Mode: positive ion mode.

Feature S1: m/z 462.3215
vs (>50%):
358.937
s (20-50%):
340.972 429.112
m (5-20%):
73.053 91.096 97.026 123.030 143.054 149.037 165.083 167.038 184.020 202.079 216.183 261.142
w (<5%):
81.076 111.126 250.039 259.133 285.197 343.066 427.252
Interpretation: Tentative composition C27H44NO5+. Much of the strong signal is not assigned to this ion. It comes off at 17.1 min.

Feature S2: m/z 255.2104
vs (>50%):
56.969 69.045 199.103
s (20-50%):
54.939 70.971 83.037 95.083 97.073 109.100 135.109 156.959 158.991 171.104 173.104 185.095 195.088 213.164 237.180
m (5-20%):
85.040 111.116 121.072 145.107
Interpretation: No annotation. It comes off at 17.1 min.

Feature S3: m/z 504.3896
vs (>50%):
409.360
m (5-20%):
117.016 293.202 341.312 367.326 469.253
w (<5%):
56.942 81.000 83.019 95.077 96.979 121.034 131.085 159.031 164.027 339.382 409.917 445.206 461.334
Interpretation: The ion is C27H54NO7+. This scan alone may not settle the call. Much of the strong signal is not assigned to this ion. It comes off at 17.2 min.

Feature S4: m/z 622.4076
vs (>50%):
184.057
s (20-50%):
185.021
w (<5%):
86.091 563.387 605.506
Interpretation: Tentative composition C31H61NO9P+. This scan alone may not settle the call. It comes off at 17.1 min.

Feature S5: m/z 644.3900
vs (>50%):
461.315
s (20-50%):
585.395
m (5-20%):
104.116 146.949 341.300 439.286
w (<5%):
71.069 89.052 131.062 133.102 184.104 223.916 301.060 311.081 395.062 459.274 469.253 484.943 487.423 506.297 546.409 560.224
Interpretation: Tentative composition C31H60NNaO9P+. It comes off at 17.2 min.

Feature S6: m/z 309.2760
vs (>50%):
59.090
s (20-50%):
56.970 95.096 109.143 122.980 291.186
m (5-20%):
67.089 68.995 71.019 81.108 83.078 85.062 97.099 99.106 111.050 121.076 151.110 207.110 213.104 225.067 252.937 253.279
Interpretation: No confident match or formula. It comes off at 17.1 min.

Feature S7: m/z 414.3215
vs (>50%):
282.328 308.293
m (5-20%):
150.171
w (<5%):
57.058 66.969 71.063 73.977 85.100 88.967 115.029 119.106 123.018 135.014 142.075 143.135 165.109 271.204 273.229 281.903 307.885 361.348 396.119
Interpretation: Formula candidates: C23H44NO5+, score 0.58. If right, neutral C23H43NO5, [M+H]+. It comes off at 17.2 min.

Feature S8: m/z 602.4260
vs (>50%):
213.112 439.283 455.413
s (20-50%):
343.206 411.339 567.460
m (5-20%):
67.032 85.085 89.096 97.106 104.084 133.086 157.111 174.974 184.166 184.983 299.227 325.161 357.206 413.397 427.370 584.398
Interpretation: Unassigned. It comes off at 17.1 min.

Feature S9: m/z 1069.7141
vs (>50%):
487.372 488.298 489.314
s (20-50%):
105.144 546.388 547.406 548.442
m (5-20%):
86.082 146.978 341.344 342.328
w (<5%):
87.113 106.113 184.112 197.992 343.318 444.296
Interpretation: The ion is C52H108N2NaO14P2+. This scan alone may not settle the call. It comes off at 17.2 min.

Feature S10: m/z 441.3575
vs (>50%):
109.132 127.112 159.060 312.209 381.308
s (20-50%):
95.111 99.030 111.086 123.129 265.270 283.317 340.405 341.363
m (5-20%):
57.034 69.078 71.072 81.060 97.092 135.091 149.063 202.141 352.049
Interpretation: Not annotated. It comes off at 17.2 min.

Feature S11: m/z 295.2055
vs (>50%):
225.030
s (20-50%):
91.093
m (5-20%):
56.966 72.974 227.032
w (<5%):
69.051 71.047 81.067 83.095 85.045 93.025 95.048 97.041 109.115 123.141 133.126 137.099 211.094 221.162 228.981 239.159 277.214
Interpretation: Tentative composition C21H27O+. This spectrum alone may not be enough to confirm it. Much of the strong signal is not assigned to this ion. It comes off at 17.2 min.

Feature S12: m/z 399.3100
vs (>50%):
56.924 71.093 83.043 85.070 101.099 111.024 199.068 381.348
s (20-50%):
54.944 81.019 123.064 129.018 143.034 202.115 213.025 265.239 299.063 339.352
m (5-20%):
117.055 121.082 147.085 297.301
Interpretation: No annotation. It comes off at 17.1 min.

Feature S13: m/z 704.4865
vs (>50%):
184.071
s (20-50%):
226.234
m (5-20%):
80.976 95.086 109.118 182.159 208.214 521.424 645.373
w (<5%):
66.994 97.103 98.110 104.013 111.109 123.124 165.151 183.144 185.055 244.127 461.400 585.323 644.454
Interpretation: Tentative composition C37H71NO9P+. It comes off at 17.2 min.

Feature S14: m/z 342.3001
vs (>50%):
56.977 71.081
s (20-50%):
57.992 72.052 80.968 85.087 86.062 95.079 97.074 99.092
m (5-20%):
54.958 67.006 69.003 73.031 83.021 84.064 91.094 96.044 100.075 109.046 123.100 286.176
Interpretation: Unassigned. It comes off at 17.2 min.

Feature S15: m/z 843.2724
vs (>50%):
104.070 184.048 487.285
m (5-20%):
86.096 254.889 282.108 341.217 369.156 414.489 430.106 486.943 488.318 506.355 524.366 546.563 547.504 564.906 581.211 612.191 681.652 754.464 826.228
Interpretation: No confident match or formula. It comes off at 17.2 min.

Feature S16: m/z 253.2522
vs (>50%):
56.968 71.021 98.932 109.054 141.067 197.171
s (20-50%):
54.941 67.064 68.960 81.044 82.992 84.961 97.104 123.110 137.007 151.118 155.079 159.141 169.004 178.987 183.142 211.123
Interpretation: Unknown. It comes off at 17.1 min.

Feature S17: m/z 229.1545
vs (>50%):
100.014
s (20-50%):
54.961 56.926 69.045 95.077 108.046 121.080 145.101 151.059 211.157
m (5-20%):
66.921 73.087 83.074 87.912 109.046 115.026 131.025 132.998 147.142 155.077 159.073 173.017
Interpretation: Tentative composition C11H21N2O3+. This scan alone may not settle the call. It comes off at 17.1 min.

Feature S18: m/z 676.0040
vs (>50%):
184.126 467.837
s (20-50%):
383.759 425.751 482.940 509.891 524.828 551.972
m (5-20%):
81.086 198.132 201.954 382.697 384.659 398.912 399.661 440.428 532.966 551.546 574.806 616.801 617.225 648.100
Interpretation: Reads as inorganic or metal-containing ion. It comes off at 17.2 min.

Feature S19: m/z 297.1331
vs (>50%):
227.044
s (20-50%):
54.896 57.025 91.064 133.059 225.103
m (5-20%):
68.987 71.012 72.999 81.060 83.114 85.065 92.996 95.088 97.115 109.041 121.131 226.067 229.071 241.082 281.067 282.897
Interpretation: Unknown. It comes off at 17.1 min.

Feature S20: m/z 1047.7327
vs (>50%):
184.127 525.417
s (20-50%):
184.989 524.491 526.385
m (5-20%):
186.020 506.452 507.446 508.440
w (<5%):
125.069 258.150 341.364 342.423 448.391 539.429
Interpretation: The ion is C52H109N2O14P2+. This scan alone may not settle the call. It comes off at 17.2 min.

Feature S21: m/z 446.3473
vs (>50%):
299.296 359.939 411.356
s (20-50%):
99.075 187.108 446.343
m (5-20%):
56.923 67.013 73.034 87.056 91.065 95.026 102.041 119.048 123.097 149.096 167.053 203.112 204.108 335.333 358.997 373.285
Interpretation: Tentative composition C24H48NO6+. This ion alone may not settle the call. Much of the strong signal is not assigned to this ion. It comes off at 17.1 min.

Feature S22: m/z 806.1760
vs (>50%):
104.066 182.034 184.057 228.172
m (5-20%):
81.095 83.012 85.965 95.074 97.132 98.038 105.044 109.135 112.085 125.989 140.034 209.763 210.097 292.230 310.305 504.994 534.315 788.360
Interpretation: Not annotated. It comes off at 17.2 min.

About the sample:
Source: Homo sapiens
Instrument: Orbitrap Eclipse
Study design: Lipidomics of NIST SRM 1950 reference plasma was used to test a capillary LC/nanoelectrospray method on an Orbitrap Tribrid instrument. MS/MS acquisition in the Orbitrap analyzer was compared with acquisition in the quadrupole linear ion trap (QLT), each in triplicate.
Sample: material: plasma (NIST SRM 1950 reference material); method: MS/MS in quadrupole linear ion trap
Project: Maximizing MS/MS Acquisition for Lipidomics Using Capillary Separation and Orbitrap Tribrid Mass Spectrometer
